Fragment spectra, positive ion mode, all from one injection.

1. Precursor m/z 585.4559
S (>50%)	585.4573 [precursor]
M (15-50%)	117.0919 [C6H13O2+], 133.0870, 177.1156, 257.1916 [C18H25O+], 275.2027 [C18H27O2+], 311.2608 [C19H35O3+]
W (<15%)	102.0689, 124.0816, 145.1018 [C11H13+], 146.0964, 155.1013, 166.0916, 237.2227 [C16H29O+], 258.1959, 313.2755 [C19H37O3+], 331.2313 [C21H31O3+], 583.4395
Result: Best ion formula, uncertain: C37H61O5+. Retention time: 17.7 min.

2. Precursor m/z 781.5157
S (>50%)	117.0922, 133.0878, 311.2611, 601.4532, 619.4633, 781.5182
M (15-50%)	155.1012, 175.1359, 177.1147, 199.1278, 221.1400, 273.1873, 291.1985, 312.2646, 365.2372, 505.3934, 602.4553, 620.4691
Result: Neutral losses: C6H10O5 to 619.4633, C6H12O6 to 601.4532. Retention time: 18.0 min.

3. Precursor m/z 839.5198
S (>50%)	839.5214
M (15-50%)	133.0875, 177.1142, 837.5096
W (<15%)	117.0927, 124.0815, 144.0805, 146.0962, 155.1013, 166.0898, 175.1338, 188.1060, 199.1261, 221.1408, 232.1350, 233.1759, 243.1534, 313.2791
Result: Not annotated. Retention time: 18.0 min.

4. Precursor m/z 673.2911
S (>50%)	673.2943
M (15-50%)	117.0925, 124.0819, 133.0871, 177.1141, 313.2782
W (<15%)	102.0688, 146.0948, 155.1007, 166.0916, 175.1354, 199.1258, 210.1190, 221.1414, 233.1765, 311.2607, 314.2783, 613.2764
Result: Not annotated. Retention time: 18.0 min.

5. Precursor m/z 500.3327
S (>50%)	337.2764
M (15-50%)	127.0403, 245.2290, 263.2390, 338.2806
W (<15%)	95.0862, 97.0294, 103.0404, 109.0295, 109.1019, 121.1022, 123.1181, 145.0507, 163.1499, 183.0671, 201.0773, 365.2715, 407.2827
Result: Small ions: 163.1499 C12H19+, 123.1181 C9H15+. Retention time: 18.1 min.

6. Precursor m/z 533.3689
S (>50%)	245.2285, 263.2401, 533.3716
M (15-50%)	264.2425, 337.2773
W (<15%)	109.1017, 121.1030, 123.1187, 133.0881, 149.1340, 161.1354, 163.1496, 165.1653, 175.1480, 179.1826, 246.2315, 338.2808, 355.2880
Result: Small ions: 149.1340 C11H17+, 123.1187 C9H15+, 121.1030 C9H13+. Retention time: 18.1 min.

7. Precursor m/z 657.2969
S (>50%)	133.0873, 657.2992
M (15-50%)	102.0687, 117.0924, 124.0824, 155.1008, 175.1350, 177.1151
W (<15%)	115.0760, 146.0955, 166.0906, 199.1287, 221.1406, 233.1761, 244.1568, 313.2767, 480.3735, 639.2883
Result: Formula candidates: C34H40F3N4O6+ (score 0.08, explains 95%). Neutral losses: H2O to 639.2883. Retention time: 18.3 min.

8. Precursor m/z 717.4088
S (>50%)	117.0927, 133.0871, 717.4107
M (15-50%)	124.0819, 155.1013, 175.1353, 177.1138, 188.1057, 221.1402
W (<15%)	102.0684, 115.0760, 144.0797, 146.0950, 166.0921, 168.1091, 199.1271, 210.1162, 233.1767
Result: Unassigned. Retention time: 18.4 min.

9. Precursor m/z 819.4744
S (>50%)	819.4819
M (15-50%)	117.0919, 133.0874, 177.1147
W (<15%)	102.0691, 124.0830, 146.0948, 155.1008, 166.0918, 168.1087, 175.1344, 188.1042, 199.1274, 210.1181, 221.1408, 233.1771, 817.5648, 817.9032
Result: Unknown. Retention time: 18.5 min.

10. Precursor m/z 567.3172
S (>50%)	567.3196 [precursor]
W (<15%)	102.0685, 117.0926 [C6H13O2+], 124.0819, 133.0878, 144.0791, 146.0940, 155.1009, 166.0894, 168.1096, 175.1353 [C9H19O3+], 177.1140, 178.1179, 199.1292, 210.1176, 221.1417, 368.3542, 521.3102
Result: Best ion formula, uncertain: C25H52NaO10S+. The call may need more than this one scan. Retention time: 20.0 min.
Chance of each structure for C25H52O10S [M+Na]+: CCCCCCCCCCCCCOCCOCCOCCOCCOCCOCCOS(=O)(=O)O, p=34% | other, p=66%

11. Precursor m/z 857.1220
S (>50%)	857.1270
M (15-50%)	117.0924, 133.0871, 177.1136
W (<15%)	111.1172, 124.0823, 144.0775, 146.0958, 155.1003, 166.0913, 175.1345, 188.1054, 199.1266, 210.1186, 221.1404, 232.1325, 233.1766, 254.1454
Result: Small ions: 111.1172 C8H15+. Retention time: 20.1 min.

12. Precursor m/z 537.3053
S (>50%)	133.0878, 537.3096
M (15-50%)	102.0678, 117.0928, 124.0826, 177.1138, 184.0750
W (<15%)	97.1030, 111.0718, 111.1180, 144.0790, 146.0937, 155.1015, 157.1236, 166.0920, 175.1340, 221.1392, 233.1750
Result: Small ions: 111.1180 C8H15+, 97.1030 C7H13+. Retention time: 20.3 min.

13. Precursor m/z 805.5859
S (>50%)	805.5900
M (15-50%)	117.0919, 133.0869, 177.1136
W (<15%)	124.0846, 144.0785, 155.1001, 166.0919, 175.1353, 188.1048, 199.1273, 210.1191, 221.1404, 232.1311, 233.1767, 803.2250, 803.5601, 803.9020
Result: Unassigned. Retention time: 20.7 min.

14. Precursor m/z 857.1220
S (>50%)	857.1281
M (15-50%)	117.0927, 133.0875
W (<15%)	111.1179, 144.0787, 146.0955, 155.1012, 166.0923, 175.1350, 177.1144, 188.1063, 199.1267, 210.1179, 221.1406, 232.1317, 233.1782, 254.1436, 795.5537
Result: Small ions: 111.1179 C8H15+. Retention time: 20.7 min.

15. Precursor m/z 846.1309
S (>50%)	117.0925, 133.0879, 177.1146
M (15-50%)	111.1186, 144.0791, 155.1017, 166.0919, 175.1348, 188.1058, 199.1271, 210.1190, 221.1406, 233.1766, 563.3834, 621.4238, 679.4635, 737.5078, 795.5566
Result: Small ions: 111.1186 C8H15+. Retention time: 20.8 min.

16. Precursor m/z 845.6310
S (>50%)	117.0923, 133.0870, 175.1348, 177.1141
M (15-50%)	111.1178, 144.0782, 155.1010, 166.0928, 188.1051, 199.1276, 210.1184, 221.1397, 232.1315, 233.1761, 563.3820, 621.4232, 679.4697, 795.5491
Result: Small ions: 111.1178 C8H15+. Retention time: 20.9 min.

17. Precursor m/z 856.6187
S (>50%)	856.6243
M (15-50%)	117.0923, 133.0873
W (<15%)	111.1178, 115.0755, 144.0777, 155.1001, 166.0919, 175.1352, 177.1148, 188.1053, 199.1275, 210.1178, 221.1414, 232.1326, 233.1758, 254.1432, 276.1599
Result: Small ions: 111.1178 C8H15+. Retention time: 20.9 min.

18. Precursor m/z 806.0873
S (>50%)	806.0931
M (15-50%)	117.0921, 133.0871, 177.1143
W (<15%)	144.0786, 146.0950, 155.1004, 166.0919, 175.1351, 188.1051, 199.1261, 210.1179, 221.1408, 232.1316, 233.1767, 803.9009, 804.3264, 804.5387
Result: Not annotated. Retention time: 21.0 min.

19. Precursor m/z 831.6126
S (>50%)	117.0923 [C6H13O2+], 175.1346 [C9H19O3+]
M (15-50%)	133.0872, 155.1011, 166.0917, 177.1143, 188.1047, 210.1185, 221.1402, 232.1326, 233.1780
W (<15%)	111.1184 [C8H15+], 115.0760 [C6H11O2+], 124.0825, 144.0787, 146.0947, 199.1278, 243.1537
Result: C42H87O15+; most likely C42H86O15 as [M+H]+. No structure assigned. Retention time: 21.0 min.

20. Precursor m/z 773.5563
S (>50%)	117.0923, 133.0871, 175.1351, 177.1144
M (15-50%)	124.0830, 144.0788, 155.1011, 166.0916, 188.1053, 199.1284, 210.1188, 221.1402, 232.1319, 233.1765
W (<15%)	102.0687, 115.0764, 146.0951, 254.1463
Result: Unknown. Retention time: 21.0 min.

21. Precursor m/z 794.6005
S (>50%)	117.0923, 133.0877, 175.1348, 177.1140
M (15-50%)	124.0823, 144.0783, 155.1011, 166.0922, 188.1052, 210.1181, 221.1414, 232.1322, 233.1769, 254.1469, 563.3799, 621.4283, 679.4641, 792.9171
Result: Not annotated. Retention time: 21.1 min.

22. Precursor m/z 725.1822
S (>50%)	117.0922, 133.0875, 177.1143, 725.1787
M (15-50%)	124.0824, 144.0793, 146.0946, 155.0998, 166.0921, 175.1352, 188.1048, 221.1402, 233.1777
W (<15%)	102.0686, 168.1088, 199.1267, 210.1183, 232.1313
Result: Not annotated. Retention time: 21.4 min.

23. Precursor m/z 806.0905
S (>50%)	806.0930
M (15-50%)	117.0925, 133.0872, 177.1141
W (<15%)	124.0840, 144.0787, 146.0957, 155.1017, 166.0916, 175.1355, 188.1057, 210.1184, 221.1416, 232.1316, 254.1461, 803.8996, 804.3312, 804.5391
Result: Unassigned. Retention time: 21.4 min.

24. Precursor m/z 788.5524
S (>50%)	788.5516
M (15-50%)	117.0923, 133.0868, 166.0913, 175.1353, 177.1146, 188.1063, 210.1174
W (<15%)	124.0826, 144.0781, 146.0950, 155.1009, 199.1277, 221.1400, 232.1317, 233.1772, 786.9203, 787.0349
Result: Not annotated. Retention time: 21.5 min.

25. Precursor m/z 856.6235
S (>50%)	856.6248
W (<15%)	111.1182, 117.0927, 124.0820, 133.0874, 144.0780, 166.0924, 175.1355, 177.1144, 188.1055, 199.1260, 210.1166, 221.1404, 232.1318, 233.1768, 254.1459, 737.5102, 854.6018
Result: Small ions: 111.1182 C8H15+. Retention time: 21.6 min.

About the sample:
Organism: Nostoc calcicola
MS platform: impact
Run details: fraction: BB2
Data set: Fractionation of strain 142 and 5
